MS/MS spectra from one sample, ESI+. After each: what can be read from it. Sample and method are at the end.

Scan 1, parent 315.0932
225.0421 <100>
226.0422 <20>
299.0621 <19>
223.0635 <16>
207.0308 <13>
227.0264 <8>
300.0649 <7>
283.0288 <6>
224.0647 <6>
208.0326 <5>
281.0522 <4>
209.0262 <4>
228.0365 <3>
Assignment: Likely siloxane background ion. RT = 6.6 min

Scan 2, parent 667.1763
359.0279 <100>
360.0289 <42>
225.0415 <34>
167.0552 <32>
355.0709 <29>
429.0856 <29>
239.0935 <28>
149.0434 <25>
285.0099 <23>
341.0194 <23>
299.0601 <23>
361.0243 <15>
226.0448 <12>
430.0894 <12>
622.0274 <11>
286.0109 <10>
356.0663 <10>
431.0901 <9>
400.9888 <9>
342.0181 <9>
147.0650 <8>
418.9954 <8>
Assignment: Likely siloxane background ion. RT = 10.0 min

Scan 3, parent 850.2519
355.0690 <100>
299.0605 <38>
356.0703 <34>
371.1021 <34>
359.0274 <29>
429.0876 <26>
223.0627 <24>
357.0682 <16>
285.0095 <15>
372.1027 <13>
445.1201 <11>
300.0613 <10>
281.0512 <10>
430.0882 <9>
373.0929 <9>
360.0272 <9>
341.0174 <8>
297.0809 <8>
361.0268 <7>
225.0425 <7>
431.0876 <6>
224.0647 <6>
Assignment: Likely siloxane background ion. RT = 10.9 min

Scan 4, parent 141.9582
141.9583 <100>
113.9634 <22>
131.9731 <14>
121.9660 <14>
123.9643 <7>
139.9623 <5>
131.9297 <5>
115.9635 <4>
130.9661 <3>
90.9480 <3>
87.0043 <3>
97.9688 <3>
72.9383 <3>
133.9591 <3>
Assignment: Losses from the precursor: CO to 113.9634, CO2 to 97.9688. RT = 11.6 min

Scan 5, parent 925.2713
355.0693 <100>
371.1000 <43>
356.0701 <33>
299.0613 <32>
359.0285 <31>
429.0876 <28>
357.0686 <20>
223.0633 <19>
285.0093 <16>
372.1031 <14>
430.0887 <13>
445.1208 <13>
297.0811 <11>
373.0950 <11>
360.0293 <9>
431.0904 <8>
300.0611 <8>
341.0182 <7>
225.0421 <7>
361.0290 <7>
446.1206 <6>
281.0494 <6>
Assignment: Likely siloxane background ion. RT = 11.4 min

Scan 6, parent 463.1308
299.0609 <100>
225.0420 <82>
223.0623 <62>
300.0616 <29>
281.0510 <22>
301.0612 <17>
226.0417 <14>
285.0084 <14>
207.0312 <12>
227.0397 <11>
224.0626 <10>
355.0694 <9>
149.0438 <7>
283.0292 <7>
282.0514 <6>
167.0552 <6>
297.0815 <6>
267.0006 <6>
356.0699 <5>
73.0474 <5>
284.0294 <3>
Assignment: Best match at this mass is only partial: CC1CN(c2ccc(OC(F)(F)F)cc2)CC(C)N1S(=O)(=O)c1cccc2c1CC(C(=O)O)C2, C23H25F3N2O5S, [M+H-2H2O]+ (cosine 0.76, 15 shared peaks). RT = 8.3 min

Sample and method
Instrument: maXis
Method: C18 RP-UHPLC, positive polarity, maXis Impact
Run type: blank
Data set: GFOP - Food - Plate18 fermentedLQ
